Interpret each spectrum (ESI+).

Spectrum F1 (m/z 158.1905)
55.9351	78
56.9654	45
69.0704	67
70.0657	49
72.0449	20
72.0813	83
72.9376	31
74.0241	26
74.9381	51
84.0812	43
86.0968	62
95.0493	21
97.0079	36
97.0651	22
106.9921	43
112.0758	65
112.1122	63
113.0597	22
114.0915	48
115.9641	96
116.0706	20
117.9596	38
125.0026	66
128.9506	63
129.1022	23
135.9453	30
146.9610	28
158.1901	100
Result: Low-mass fragments fit 86.0968 C5H12N+, 72.0813 C4H10N+. Possible markers: 86.0968 (leucine or isoleucine immonium). RT 149 s.

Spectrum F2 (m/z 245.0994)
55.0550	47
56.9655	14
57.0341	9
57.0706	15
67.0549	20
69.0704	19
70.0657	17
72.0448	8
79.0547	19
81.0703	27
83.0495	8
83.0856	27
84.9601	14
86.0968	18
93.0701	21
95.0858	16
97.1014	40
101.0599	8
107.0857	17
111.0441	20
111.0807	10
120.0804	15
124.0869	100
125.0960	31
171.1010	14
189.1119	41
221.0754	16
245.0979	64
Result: Low-mass fragments fit 124.0869 C6H10N3+, 93.0701 C7H9+, 83.0856 C6H11+, 81.0703 C6H9+, 55.0550 C4H7+. RT 142 s.

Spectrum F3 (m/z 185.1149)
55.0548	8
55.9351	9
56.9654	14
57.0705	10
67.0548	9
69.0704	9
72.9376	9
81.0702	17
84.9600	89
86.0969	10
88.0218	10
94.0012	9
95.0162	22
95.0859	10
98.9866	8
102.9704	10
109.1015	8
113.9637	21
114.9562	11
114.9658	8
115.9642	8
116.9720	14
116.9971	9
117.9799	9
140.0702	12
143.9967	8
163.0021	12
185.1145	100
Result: Low-mass fragments fit 57.0705 C4H9+. RT 146 s.

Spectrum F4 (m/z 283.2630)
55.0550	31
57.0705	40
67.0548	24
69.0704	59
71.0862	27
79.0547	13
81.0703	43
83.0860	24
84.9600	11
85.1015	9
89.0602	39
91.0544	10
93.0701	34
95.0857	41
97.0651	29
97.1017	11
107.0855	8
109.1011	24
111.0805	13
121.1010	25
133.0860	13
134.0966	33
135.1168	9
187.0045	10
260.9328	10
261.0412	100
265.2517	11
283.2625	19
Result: Neutral losses: H2O to 265.2517. Composition C18H35O2+; not identified further. RT 146 s.

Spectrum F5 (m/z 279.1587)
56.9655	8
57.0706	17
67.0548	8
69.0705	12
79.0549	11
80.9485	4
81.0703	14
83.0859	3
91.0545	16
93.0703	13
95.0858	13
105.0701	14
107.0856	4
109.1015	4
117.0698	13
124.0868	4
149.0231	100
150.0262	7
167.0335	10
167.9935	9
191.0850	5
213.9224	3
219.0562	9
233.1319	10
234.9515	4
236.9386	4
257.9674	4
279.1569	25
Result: C16H23O4+; most likely C16H22O4 as [M+H]+. No structure assigned. Likely class: Benzene and substituted derivatives. RT 147 s.
Ranked candidates for C16H22O4 [M+H]+: Dibutyl phthalate, CCCCOC(=O)c1ccccc1C(=O)OCCCC, p=13%; Diisobutyl phthalate, CC(C)COC(=O)c1ccccc1C(=O)OCC(C)C, p=5%; O=C1CCC2(CC1)OOC1(O2)C2CC3CC(C2)CC1C3, p=4%; MEHP, CCCCC(CC)COC(=O)c1ccccc1C(=O)O, p=3%; other, p=75%

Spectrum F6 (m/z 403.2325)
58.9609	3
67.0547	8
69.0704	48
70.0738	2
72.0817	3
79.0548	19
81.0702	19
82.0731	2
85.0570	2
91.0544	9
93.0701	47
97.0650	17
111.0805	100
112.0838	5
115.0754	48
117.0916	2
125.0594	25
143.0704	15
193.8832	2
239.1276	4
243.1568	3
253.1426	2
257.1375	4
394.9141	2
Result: C20H35O8+; most likely C20H34O8 as [M+H]+. No structure assigned. RT 144 s.

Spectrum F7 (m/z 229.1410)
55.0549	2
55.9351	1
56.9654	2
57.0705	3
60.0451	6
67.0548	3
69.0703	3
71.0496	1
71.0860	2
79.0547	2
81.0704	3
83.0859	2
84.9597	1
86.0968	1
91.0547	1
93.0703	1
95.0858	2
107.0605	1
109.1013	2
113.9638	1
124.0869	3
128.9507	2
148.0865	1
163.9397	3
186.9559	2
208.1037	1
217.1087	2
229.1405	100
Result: Low-mass fragments fit 124.0869 C6H10N3+, 107.0605 C6H7N2+, 86.0968 C5H12N+, 71.0860 C5H11+, 57.0705 C4H9+. Possible markers: 86.0968 (leucine or isoleucine immonium). RT 143 s.

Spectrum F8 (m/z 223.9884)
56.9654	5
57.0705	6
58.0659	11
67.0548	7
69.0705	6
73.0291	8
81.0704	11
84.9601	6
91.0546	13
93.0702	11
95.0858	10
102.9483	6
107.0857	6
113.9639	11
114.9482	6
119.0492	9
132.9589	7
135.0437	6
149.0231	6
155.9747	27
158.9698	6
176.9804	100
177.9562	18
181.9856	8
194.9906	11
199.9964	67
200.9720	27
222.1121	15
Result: Reads as inorganic or metal-containing ion. A better scan would help confirm this. RT 142 s.

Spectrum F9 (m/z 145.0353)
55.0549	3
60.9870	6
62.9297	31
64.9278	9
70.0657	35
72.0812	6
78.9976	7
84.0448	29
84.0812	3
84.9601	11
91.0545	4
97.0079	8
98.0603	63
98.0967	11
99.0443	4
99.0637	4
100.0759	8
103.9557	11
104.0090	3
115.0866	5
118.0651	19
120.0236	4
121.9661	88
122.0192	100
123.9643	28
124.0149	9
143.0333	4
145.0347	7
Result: No annotation. RT 144 s.

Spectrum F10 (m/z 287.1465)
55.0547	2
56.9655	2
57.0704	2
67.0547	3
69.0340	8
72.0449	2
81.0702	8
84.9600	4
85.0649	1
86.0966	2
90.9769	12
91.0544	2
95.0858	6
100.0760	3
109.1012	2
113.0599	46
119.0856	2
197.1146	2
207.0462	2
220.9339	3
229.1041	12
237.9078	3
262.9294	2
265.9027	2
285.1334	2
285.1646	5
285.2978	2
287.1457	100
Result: Low-mass fragments fit 100.0760 C5H10NO+, 95.0858 C7H11+, 81.0702 C6H9+, 69.0340 C4H5O+, 67.0547 C5H7+. RT 142 s.

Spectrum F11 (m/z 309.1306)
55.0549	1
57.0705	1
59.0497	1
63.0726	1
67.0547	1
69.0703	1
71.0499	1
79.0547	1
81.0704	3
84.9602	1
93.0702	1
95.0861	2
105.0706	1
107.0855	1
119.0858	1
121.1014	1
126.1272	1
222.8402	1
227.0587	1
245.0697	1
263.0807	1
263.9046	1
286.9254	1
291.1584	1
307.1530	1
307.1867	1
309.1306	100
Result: Best ion formula, uncertain: C14H22NaO6+. RT 145 s.

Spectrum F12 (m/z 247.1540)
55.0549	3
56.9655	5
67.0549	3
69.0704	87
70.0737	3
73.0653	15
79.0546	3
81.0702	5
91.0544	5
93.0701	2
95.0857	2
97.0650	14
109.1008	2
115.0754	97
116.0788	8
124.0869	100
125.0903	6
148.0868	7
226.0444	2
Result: Best ion formula, uncertain: C12H23O5+. This ion alone may not settle the call. RT 148 s.

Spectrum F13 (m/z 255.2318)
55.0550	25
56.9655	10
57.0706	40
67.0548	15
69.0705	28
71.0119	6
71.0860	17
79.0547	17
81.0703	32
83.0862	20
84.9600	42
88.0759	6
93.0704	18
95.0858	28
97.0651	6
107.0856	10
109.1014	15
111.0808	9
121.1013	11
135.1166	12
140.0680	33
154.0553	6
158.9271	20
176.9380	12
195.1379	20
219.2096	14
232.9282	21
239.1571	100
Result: Composition C16H31O2+; not identified further. RT 144 s.

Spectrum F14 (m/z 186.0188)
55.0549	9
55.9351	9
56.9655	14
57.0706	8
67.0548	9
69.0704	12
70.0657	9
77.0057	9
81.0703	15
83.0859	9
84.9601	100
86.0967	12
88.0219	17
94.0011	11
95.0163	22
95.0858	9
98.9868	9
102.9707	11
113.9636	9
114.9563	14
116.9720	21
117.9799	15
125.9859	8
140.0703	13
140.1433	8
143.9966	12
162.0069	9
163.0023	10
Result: Unknown. RT 148 s.

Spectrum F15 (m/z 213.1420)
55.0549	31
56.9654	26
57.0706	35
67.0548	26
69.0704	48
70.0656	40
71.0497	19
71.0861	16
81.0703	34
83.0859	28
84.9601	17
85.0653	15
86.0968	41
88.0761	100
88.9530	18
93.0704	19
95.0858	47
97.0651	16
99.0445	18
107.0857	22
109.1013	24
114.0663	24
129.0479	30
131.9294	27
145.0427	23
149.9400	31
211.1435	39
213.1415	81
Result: Low-mass fragments fit 95.0858 C7H11+, 86.0968 C5H12N+, 70.0656 C4H8N+, 69.0704 C5H9+, 57.0706 C4H9+. Possible markers: 86.0968 (leucine or isoleucine immonium), 70.0656 (proline immonium). RT 148 s.

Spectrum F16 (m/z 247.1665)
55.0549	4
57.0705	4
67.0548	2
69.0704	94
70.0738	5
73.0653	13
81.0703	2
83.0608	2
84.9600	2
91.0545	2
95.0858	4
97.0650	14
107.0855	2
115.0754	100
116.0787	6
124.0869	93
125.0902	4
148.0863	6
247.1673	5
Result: Composition C12H19N6+; not identified further. A better scan would help confirm this. RT 147 s.

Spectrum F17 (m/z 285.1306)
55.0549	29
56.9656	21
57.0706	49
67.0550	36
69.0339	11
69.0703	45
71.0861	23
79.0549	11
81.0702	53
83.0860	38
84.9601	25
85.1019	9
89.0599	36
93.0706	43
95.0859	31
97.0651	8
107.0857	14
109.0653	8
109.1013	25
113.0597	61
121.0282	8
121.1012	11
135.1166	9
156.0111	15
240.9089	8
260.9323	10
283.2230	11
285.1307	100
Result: Low-mass fragments fit 113.0597 C6H9O2+, 93.0706 C7H9+, 81.0702 C6H9+, 69.0703 C5H9+, 57.0706 C4H9+. RT 144 s.

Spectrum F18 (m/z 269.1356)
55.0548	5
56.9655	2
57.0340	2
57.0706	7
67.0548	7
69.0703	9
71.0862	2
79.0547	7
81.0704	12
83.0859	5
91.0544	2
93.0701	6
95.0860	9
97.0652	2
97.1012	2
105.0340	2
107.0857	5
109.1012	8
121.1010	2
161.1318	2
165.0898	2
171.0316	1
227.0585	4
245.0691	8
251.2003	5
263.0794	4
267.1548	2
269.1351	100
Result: Best ion formula, uncertain: C12H22NaO5+. The call may need more than this one scan. RT 147 s.

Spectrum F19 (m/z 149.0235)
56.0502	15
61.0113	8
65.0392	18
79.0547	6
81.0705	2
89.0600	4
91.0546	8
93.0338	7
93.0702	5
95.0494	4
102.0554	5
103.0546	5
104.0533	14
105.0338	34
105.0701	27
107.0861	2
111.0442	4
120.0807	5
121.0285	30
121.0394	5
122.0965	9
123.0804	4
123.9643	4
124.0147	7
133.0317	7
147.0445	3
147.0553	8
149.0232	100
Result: Neutral losses: CO to 121.0285, CO2 to 105.0338. Low-mass fragments fit 102.0554 C4H8NO2+, 93.0338 C6H5O+, 65.0392 C5H5+. RT 149 s.

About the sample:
Acquired on: Q Exactive Plus
Run type: pooled QC
Method: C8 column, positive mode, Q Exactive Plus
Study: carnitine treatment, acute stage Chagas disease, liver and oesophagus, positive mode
